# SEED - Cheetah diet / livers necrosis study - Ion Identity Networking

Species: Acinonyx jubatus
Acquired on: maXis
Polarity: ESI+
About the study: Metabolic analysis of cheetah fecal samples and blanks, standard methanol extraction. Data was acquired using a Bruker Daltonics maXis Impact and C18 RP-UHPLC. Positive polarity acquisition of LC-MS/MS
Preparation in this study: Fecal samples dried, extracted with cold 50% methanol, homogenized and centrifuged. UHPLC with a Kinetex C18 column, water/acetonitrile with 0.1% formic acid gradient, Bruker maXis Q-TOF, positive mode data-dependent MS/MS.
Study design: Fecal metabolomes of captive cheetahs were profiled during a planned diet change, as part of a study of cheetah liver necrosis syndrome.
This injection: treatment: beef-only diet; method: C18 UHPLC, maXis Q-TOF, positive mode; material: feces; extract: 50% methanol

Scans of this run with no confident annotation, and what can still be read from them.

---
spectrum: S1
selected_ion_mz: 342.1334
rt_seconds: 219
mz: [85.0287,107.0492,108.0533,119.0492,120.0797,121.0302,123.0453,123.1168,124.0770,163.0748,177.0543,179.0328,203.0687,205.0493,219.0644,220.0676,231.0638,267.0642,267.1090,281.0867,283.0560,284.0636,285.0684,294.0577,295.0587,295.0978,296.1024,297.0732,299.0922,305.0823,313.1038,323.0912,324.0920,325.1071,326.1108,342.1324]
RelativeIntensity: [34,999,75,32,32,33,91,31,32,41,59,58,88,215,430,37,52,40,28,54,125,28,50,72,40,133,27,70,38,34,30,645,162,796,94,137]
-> Neutral losses: NH3 to 325.1071. Fragments with one fitting formula: 107.0492 C7H7O+. Formula: undetermined. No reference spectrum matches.

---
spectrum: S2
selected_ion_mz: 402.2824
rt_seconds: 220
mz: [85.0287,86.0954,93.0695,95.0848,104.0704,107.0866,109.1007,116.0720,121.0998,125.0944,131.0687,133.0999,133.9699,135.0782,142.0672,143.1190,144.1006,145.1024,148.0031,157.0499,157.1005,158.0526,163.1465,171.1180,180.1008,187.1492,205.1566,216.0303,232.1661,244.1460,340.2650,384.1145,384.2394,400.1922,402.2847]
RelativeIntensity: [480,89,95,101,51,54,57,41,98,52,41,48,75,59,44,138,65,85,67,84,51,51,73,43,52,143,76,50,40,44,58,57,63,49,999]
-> Fragments with one fitting formula: 157.0499 C7H9O4+, 109.1007 C8H13+, 104.0704 C4H10NO2+, 93.0695 C7H9+, 85.0287 C4H5O2+. Formula: undetermined. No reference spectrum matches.

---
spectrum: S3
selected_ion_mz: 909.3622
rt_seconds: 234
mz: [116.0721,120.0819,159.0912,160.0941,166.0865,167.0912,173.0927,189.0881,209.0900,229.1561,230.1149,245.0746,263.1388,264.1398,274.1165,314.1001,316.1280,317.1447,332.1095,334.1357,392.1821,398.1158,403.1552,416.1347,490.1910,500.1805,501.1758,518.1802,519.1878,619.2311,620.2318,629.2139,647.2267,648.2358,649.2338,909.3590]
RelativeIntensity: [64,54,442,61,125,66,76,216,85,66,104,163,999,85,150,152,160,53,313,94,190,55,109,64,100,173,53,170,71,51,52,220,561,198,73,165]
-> Fragments with one fitting formula: 173.0927 C7H13N2O3+, 159.0912 C10H11N2+. Formula: undetermined. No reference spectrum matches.

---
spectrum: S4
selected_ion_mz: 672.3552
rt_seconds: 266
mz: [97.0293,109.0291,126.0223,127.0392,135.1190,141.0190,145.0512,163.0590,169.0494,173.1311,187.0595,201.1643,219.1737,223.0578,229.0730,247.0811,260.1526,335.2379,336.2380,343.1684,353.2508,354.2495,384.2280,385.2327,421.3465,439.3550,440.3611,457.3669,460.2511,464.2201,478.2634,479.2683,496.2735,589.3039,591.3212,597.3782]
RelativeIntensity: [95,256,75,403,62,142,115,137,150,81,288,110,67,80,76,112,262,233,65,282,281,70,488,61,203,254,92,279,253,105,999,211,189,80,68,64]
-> Fragments with one fitting formula: 145.0512 C7H5N4+, 141.0190 C6H5O4+, 127.0392 C6H7O3+, 109.0291 C6H5O2+. Formula: undetermined. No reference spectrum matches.

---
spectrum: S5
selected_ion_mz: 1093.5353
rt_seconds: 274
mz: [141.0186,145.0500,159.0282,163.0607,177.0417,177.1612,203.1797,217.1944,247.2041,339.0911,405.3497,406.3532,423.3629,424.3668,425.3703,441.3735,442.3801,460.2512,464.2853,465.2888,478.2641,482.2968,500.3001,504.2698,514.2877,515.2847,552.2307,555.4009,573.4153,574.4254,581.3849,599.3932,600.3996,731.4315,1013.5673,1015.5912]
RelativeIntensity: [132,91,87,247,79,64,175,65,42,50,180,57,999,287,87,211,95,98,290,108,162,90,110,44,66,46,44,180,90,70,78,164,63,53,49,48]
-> Fragments with one fitting formula: 145.0500 C6H9O4+, 141.0186 C6H5O4+. Formula: undetermined. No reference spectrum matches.

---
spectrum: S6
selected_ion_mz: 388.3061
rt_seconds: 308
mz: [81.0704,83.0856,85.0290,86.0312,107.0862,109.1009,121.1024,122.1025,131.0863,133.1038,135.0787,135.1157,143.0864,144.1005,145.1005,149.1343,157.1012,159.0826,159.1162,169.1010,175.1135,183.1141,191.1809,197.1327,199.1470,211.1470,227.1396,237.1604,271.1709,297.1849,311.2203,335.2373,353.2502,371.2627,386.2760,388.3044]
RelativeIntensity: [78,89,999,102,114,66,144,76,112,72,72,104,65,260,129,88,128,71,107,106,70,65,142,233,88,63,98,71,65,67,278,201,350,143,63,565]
annotation: ["C6H9+","C6H11+","C4H5O2+",null,"C8H11+","C8H13+",null,null,"C10H11+",null,null,null,"C11H11+",null,"C11H13+",null,"C12H13+",null,"C12H15+","C13H13+",null,null,null,"C15H17+",null,null,null,null,null,null,null,null,null,null,null,"C21H42NO5+ (precursor)"]
-> Composition C21H42NO5+; not identified further. Class: Fatty Acyls. This scan alone may not settle the call.

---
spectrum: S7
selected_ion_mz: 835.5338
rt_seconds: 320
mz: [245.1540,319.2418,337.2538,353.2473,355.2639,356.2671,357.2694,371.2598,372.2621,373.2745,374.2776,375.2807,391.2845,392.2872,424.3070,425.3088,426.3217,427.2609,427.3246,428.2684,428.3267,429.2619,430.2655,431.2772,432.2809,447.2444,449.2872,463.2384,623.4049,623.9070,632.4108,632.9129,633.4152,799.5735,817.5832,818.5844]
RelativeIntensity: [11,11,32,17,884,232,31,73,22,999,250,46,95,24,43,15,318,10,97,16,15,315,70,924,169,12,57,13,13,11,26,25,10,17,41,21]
annotation: [null,null,null,null,"C24H35O2+",null,null,"C24H35O3+",null,"C24H37O3+",null,null,"C24H39O4+",null,null,null,null,null,null,null,null,"C24H38NaO5+",null,"C24H40NaO5+",null,null,"C24H42NaO6+",null,null,null,null,null,null,null,null,null]
-> Best ion formula, uncertain: C48H76NaO10+. This scan alone may not settle the call.

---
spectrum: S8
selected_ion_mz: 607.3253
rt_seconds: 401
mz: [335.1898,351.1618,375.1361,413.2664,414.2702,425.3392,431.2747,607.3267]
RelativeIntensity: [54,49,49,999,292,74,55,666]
annotation: [null,null,null,"C24H38NaO4+",null,null,"C33H35+","C34H48NaO8+ (precursor)"]
-> Best ion formula, uncertain: C34H48NaO8+.

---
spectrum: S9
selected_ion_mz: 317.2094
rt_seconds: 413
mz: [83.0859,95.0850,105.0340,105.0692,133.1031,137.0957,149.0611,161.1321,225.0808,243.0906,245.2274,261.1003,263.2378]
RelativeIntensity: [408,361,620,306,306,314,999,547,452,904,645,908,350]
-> Best ion formula, uncertain: C18H30NaO3+. Another ion of the same compound would help confirm this.
